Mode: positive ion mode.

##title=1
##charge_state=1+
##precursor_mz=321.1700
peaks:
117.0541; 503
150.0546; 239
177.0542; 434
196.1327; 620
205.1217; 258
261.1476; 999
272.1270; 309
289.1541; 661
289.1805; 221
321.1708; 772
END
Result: Precursor loses C2H4O2 to 261.1476. Small ions: 117.0541 C5H9O3+. Formula: undetermined. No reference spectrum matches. It comes off at 15.7 min.

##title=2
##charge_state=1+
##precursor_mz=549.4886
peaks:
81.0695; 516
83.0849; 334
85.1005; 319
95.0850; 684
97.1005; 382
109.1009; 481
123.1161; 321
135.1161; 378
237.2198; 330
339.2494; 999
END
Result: Composition C35H65O4+; not identified further. Estimated probability 0.90. It comes off at 12.1 min.
Peaks: 81.0695 = C6H9+; 83.0849 = C6H11+; 85.1005 = C6H13+; 95.0850 = C7H11+; 97.1005 = C7H13+; 109.1009 = C8H13+; 123.1161 = C9H15+; 135.1161 = C10H15+; 237.2198 = C16H29O+

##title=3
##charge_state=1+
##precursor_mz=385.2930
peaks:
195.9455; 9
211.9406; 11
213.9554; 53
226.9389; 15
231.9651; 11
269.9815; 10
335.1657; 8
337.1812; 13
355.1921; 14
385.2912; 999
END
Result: Composition C20H42NaO5+; not identified further. This ion alone may not settle the call. It comes off at 13.9 min.

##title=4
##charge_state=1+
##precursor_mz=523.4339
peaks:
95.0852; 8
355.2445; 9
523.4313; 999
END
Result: C30H60NaO5+; most likely C30H60O5 as [M+Na]+. No structure assigned. Class: Fatty Acyls. This ion alone may not settle the call. Estimated probability 0.89. It comes off at 13.3 min.
Peaks: 95.0852 = C7H11+; 355.2445 = C18H36NaO5+; 523.4313 = C30H60NaO5+ (precursor)

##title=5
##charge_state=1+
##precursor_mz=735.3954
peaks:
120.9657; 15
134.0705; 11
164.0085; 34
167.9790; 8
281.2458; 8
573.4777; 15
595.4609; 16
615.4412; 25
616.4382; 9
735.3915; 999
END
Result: Small ions: 134.0705 C7H8N3+. Formula: undetermined. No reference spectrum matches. It comes off at 12.0 min.

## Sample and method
Source given for the study: environmental samples
Acquired on: LTQ Orbitrap Elite
Sample metadata: site: Tijuana River; material: seawater or river water; extract: PPL solid-phase extraction; method: LC-MS/MS positive mode, LTQ Orbitrap Elite; setting: river water (Tijuana River); latitude and longitude as deposited: 32.55 N, 117.08 W
Dataset: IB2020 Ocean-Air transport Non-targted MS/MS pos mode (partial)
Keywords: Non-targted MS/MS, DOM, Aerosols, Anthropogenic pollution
